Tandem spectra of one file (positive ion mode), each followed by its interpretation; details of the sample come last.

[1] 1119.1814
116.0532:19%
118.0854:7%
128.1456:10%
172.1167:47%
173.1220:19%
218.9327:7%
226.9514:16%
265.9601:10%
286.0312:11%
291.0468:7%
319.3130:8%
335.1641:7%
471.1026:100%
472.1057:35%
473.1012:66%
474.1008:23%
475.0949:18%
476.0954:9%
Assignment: Low-mass fragments fit 128.1456 C8H18N+, 118.0854 C5H12NO2+. RT 9.0 min.

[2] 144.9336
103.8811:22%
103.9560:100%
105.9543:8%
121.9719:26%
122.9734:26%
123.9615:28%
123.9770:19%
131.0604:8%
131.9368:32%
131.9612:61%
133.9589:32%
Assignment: Reads as inorganic or metal-containing ion. This scan alone may not settle the call. RT 8.6 min.

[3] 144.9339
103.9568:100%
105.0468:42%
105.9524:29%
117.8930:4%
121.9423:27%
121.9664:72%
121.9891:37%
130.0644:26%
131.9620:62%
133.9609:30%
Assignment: Reads as inorganic or metal-containing ion. RT 8.5 min.

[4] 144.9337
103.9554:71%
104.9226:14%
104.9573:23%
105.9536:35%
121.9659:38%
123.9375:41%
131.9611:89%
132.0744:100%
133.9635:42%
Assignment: Reads as inorganic or metal-containing ion. This scan alone may not settle the call. RT 8.8 min.

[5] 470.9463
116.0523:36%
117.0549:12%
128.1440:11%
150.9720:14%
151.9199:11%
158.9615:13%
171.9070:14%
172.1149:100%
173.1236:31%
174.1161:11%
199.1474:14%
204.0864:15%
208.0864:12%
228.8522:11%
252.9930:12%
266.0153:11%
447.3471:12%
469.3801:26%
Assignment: Low-mass fragments fit 128.1440 C8H18N+. RT 8.7 min.

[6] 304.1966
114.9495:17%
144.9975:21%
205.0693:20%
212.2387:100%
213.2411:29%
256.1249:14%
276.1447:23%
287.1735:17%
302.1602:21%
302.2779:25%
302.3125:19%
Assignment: Losses from the precursor: NH3 to 287.1735. Ranked ion formulas (unconfirmed): C15H30NO3S+ 0.12. RT 8.8 min.

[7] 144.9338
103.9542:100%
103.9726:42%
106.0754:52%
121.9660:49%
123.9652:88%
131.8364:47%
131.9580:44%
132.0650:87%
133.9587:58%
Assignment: Reads as inorganic or metal-containing ion. RT 8.9 min.

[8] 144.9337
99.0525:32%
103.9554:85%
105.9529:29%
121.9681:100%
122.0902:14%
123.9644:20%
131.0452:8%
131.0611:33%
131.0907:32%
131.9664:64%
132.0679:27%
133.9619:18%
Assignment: Reads as inorganic or metal-containing ion. RT 8.8 min.

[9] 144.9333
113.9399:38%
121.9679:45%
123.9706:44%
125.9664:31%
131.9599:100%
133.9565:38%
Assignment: Reads as inorganic or metal-containing ion. This scan alone may not settle the call. RT 9.4 min.

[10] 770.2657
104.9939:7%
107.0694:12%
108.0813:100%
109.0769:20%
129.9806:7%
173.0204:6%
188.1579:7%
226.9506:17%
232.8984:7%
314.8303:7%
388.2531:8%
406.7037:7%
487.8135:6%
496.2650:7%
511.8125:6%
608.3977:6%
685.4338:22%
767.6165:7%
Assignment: Low-mass fragments fit 109.0769 C6H9N2+, 107.0694 C4H11O3+. RT 8.6 min.

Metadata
Mass spectrometer: maXis
This injection: method: Bruker maXis qTOF, positive ESI, C18 reversed phase LC-MS/MS; run type: standard; material: natural product library compound MLS001048954
Project: NIH Natural Products Library
